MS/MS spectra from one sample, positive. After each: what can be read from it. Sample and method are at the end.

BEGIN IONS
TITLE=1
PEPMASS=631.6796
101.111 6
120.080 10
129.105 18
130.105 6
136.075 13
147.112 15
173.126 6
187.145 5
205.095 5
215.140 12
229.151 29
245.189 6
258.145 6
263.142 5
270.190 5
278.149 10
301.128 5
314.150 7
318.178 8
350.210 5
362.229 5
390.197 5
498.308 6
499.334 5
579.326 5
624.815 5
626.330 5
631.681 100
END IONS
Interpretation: Low-mass fragments fit 136.075 C8H10NO+, 120.080 C8H10N+. Commonly read as 136.075 (tyrosine immonium), 120.080 (phenylalanine immonium), though other structures fit. It comes off at 4.2 min.

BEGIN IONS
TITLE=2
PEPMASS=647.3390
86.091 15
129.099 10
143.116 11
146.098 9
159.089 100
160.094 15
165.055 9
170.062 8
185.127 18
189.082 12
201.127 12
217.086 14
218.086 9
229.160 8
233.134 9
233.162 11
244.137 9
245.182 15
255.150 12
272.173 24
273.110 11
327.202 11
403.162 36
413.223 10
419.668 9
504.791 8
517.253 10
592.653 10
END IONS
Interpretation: Ion formula probably C31H47N6O9+. This scan alone may not settle the call. It comes off at 4.2 min.
Annotated peaks: m/z 143.116 C7H15N2O+ | m/z 185.127 C9H17N2O2+ | m/z 201.127 C14H17O+ | m/z 217.086 C16H11N+• | m/z 218.086 C6H12N5O4+ | m/z 233.134 C7H17N6O3+ | m/z 403.162 C21H25NO7+•

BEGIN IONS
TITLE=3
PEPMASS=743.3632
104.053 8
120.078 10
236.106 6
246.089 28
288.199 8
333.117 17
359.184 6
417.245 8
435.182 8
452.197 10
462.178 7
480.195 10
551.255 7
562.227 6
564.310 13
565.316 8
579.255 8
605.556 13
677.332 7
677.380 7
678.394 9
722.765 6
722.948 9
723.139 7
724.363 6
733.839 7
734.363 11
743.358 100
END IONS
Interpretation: Formula candidates: C42H55N4O4S2+ (80% of fragment height). It comes off at 4.7 min.

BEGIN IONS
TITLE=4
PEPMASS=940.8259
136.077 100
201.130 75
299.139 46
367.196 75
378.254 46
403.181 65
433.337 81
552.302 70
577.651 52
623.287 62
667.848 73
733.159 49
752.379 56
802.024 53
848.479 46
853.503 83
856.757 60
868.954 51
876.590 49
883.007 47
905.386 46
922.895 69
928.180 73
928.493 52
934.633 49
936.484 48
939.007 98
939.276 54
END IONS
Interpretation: Ion formula probably C60H110NO6+. This scan alone may not settle the call. Much of the strong signal is not assigned to this ion. It comes off at 5.3 min.

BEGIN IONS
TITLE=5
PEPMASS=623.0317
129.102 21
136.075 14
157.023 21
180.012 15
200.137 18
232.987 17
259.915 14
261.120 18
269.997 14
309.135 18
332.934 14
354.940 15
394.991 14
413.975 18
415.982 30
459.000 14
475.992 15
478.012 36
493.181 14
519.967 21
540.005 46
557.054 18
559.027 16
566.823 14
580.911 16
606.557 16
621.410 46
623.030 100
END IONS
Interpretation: Low-mass fragments fit 136.075 C8H10NO+, 129.102 C6H13N2O+. Commonly read as 136.075 (tyrosine immonium), though other structures fit. It comes off at 5.5 min.

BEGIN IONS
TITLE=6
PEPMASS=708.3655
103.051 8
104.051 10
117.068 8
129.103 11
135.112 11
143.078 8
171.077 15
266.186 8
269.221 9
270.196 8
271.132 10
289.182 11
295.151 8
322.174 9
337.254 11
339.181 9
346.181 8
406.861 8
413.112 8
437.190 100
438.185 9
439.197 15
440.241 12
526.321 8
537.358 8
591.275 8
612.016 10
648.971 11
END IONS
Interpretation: Low-mass fragments fit 135.112 C5H15N2O2+, 117.068 C9H9+. It comes off at 6.1 min.

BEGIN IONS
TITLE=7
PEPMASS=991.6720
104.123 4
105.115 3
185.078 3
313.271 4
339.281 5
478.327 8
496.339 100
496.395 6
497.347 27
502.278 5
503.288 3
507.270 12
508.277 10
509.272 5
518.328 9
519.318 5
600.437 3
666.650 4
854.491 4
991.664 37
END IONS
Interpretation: Ion formula C48H101N2O14P2+; adduct and structure open. This scan alone may not settle the call. It comes off at 6.8 min.
Annotated peaks: m/z 496.395 C29H54NO5+ | m/z 666.650 C46H84NO+ | m/z 991.664 precursor

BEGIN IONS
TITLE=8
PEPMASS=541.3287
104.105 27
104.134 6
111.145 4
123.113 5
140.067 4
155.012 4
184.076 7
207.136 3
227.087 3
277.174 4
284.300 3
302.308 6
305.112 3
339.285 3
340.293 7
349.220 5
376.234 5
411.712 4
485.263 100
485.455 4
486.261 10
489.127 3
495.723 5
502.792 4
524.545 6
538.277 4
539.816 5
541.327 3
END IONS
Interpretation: Neutral losses: C4H8 to 485.263. Low-mass fragments fit 104.105 C5H14NO+. Commonly read as 104.105 (choline), though other structures fit. It comes off at 6.9 min.

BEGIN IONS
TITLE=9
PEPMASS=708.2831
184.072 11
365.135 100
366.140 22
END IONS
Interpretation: Formula candidates: C32H47NNaO15+ (84% of fragment height). It comes off at 7.1 min.

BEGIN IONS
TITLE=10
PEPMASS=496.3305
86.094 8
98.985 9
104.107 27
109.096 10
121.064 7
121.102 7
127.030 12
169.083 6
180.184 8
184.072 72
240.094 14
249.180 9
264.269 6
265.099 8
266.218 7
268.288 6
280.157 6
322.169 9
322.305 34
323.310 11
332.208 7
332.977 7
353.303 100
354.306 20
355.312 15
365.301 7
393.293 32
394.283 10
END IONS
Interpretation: Neutral losses: C2H8NO4P to 355.312. Low-mass fragments fit 104.107 C5H14NO+. Commonly read as 104.107 (choline), though other structures fit. It comes off at 7.2 min.

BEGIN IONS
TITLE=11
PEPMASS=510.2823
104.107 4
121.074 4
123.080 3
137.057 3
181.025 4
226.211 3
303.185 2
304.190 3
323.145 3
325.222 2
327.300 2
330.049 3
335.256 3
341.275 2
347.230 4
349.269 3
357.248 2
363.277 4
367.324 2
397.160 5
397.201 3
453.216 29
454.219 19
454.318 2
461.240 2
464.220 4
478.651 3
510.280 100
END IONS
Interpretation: Neutral losses: C4H8 to 454.219. Low-mass fragments fit 123.080 C8H11O+, 104.107 C5H14NO+. Commonly read as 104.107 (choline), though other structures fit. It comes off at 8.2 min.

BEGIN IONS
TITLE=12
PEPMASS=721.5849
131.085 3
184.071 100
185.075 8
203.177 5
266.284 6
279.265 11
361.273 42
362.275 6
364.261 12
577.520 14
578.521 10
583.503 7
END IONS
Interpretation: Formula candidates: C39H82N2O7P+ (90% of fragment height). It comes off at 8.3 min.

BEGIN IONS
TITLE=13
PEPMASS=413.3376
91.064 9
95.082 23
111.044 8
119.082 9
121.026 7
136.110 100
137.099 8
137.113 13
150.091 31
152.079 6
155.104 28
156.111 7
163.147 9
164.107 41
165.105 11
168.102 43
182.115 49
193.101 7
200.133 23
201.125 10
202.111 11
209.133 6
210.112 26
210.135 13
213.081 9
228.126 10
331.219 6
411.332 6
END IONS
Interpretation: Ion formula probably C23H45N2O4+. This scan alone may not settle the call. It comes off at 8.8 min.

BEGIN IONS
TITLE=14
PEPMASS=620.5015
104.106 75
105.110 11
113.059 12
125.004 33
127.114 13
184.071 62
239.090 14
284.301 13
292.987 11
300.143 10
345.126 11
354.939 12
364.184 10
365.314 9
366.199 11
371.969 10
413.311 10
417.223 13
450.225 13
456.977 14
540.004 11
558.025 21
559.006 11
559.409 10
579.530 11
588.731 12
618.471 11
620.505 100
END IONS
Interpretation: Low-mass fragments fit 113.059 C6H9O2+, 104.106 C5H14NO+. Commonly read as 104.106 (choline), though other structures fit. It comes off at 8.8 min.

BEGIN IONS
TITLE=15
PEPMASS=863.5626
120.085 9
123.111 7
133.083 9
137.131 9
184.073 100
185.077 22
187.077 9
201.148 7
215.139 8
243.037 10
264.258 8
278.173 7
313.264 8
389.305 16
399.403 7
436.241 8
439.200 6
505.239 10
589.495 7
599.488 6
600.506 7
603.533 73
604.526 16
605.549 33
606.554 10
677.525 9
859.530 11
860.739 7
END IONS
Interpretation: Low-mass fragments fit 137.131 C10H17+. It comes off at 9.1 min.

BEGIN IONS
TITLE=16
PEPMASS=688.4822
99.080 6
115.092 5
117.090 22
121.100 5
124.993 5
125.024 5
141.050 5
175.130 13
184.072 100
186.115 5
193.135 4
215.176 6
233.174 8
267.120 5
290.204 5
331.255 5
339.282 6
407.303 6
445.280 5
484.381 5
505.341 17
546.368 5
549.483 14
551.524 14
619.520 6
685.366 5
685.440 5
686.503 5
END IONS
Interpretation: Low-mass fragments fit 121.100 C9H13+, 99.080 C6H11O+. It comes off at 9.2 min.

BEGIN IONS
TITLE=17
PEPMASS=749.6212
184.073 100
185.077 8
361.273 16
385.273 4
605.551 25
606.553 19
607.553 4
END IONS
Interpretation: A weak lead: PC O-34:0, C42H86NO7P, [M+H]+. What was isolated is the M+1 isotope of that ion. It comes off at 9.5 min.

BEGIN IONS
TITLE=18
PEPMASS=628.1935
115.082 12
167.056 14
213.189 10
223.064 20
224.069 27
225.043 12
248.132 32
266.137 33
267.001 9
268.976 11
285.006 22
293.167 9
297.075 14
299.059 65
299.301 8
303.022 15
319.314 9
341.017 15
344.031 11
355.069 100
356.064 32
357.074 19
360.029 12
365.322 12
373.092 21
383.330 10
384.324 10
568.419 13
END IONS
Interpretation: Likely siloxane background ion. This scan alone may not settle the call. It comes off at 9.5 min.

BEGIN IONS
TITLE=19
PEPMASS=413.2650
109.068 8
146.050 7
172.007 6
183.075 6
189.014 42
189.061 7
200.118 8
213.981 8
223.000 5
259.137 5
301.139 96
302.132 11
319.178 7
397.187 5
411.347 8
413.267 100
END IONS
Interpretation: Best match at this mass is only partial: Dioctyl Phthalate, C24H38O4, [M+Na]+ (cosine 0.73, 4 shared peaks). It comes off at 9.8 min.

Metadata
Organism or sample type: Homo sapiens
Acquired on: maXis
Study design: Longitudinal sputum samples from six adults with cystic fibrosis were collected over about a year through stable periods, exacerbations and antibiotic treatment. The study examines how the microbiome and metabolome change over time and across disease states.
This injection: clinical group: cystic fibrosis; material: sputum; method: Bruker maXis Impact II, C18 reversed-phase LC-MS/MS; extract: ethyl acetate and methanol
Dataset: Longitudinal CF Sputum Samples
MassIVE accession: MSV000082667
